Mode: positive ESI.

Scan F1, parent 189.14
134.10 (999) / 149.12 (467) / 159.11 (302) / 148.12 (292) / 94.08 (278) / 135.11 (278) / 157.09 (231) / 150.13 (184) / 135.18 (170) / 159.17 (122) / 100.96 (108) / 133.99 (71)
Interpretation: The ion is C12H17N2+. A better scan would help confirm this. RT = 9.3 min

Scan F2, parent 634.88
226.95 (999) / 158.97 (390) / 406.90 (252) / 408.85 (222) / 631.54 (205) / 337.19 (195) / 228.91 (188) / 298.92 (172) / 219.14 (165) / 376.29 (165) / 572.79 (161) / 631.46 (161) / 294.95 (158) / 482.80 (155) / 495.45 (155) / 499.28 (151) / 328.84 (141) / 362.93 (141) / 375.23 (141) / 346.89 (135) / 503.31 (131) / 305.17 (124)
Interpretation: Reads as inorganic or metal-containing ion. RT = 9.3 min

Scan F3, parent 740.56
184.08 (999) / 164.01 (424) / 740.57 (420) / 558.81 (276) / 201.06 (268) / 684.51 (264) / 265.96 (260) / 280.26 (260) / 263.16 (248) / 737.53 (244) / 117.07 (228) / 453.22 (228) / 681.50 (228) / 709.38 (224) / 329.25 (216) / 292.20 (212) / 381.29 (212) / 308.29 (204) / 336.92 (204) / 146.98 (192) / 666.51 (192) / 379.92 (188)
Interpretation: Best ion formula, uncertain: C40H80NNaO7P+. This ion alone may not settle the call. RT = 9.3 min

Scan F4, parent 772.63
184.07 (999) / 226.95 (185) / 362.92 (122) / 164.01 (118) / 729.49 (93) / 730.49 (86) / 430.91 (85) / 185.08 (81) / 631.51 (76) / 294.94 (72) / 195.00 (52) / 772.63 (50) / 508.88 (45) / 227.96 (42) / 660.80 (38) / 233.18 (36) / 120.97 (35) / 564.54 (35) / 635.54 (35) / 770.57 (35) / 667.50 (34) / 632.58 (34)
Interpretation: A weak lead: PC O-36:2, C44H86NO7P, [M+H]+. A better scan would help confirm this. RT = 9.4 min

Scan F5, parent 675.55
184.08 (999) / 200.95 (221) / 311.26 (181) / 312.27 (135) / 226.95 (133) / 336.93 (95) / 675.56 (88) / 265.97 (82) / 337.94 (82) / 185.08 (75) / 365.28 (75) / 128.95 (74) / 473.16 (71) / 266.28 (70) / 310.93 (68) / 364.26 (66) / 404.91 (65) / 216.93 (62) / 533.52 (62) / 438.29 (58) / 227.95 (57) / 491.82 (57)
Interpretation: Ion C37H76N2O6P+, likely [M+H]+ of C37H75N2O6P; structure open. Likely class: Sphingolipids. RT = 9.4 min

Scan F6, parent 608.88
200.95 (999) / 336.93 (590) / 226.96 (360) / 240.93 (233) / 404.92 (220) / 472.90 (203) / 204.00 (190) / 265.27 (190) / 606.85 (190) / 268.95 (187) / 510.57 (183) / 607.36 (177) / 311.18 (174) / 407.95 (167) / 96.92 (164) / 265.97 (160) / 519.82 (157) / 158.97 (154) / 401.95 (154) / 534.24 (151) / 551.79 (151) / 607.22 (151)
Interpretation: Reads as inorganic or metal-containing ion. RT = 9.6 min

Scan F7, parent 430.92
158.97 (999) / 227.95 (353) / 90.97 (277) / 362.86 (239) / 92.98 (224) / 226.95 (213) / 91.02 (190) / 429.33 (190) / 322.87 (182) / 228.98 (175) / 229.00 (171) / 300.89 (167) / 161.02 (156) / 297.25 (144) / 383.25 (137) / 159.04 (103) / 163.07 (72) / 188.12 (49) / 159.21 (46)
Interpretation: Reads as inorganic or metal-containing ion. A better scan would help confirm this. RT = 9.7 min

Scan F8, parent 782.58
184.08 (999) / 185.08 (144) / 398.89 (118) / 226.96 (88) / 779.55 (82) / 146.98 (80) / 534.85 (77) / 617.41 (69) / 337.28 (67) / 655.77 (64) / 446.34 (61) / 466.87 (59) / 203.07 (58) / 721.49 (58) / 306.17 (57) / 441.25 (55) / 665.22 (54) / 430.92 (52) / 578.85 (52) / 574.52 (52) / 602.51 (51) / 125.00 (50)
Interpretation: Probably PC 36:4, C44H80NO8P, as [M+H]+. RT = 9.7 min

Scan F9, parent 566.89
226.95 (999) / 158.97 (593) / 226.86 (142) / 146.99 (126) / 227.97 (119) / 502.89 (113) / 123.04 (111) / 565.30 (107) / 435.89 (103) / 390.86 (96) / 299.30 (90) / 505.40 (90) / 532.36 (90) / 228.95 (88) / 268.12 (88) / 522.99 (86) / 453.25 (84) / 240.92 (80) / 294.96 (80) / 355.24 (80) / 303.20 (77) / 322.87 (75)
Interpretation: Reads as inorganic or metal-containing ion. A better scan would help confirm this. RT = 9.7 min

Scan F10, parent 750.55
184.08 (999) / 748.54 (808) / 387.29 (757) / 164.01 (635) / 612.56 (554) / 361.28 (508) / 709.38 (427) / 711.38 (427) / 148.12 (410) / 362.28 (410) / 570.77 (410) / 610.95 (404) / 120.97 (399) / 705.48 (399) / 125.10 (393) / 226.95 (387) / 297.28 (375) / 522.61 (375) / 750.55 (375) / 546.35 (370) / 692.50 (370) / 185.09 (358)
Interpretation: Best ion formula, uncertain: C43H77NO7P+. A better scan would help confirm this. RT = 9.7 min

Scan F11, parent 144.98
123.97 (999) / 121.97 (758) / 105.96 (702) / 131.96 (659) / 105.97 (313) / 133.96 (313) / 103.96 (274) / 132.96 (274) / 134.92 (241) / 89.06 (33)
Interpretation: Reads as inorganic or metal-containing ion. RT = 9.8 min

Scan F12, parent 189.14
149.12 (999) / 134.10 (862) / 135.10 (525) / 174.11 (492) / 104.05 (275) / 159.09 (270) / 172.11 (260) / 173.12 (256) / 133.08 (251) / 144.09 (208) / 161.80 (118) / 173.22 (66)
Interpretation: Ion C12H17N2+, likely [M+H]+ of C12H16N2; structure open. RT = 9.8 min

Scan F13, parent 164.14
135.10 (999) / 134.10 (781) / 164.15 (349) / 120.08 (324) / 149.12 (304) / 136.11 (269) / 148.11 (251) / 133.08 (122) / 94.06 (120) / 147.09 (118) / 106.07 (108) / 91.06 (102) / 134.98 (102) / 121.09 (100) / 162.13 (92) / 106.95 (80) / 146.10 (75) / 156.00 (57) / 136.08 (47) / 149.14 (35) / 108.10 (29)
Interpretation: Ion C11H18N+, likely [M+H]+ of C11H17N; structure open. RT = 9.8 min

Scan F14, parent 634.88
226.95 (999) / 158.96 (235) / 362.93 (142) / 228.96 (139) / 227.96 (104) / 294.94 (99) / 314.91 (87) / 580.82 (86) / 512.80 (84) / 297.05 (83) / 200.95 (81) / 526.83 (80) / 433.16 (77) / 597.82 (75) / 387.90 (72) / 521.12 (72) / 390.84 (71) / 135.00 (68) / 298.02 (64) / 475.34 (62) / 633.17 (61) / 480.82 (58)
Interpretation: Reads as inorganic or metal-containing ion. RT = 9.8 min

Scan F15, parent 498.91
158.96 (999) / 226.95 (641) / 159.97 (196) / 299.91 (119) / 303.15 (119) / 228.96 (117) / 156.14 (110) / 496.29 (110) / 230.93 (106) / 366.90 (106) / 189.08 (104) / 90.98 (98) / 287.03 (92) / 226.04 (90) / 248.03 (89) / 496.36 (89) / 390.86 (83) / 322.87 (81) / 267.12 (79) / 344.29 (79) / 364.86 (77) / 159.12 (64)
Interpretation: Reads as inorganic or metal-containing ion. A better scan would help confirm this. RT = 9.9 min

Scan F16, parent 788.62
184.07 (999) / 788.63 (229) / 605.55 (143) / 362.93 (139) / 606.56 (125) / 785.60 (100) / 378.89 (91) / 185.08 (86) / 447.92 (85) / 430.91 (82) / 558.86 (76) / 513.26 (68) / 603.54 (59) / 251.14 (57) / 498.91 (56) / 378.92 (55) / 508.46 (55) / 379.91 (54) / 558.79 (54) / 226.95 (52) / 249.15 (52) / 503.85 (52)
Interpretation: Best ion formula, uncertain: C44H87NO8P+. RT = 9.9 min

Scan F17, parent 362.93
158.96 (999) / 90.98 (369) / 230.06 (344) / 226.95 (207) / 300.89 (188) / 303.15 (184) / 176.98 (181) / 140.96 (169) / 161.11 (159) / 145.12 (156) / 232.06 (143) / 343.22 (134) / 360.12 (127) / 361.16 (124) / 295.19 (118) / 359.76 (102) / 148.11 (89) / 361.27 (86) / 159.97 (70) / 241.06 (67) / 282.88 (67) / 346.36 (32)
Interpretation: Reads as inorganic or metal-containing ion. A better scan would help confirm this. RT = 10.1 min

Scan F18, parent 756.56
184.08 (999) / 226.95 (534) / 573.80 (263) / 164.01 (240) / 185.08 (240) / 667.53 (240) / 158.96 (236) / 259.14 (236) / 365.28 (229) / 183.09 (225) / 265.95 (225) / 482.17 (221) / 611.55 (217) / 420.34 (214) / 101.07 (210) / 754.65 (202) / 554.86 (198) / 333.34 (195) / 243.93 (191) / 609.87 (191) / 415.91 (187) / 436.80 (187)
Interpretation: A weak lead: PC 34:3, C42H79NO8P, [M]+. RT = 10.1 min

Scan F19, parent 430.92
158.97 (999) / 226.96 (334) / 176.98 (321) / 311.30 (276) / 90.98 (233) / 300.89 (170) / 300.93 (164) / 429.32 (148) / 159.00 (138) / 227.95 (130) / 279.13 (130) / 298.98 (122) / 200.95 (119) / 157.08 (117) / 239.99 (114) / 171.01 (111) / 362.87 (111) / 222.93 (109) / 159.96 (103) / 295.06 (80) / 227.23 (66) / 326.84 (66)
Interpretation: Reads as inorganic or metal-containing ion. RT = 10.3 min

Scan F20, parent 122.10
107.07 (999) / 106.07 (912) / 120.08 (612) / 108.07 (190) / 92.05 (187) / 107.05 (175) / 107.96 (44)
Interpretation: [M+H]+ of C8H11N; a weak lead is N,N-Dimethylaniline, CN(C)c1ccccc1 or something close to it. Likely class: Pyridines and derivatives. RT = 10.3 min.
Chance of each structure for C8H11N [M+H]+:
- N,N-Dimethylaniline, CN(C)c1ccccc1 29%
- 2,4,6-Trimethylpyridine, Cc1cc(C)nc(C)c1 5%
- none of these 66%

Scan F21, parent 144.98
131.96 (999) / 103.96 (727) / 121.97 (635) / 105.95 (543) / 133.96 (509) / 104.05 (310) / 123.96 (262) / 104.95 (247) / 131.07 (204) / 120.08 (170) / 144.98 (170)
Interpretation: Reads as inorganic or metal-containing ion. RT = 10.3 min

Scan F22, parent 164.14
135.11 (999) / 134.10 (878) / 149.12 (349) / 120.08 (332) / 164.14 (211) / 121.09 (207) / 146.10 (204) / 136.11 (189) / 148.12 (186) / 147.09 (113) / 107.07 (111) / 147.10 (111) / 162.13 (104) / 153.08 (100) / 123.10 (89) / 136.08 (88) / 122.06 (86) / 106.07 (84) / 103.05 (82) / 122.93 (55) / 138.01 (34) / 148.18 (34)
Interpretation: Ion C11H18N+, likely [M+H]+ of C11H17N; structure open. A better scan would help confirm this. RT = 10.4 min

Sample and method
Organism: Homo sapiens
Instrument: maXis
Extract: ethyl acetate then methanol
Method: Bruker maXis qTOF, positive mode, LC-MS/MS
Material: sputum
Clinical group: cystic fibrosis
Dataset: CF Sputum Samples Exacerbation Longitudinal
Tags: cystic fibrosis, sputum
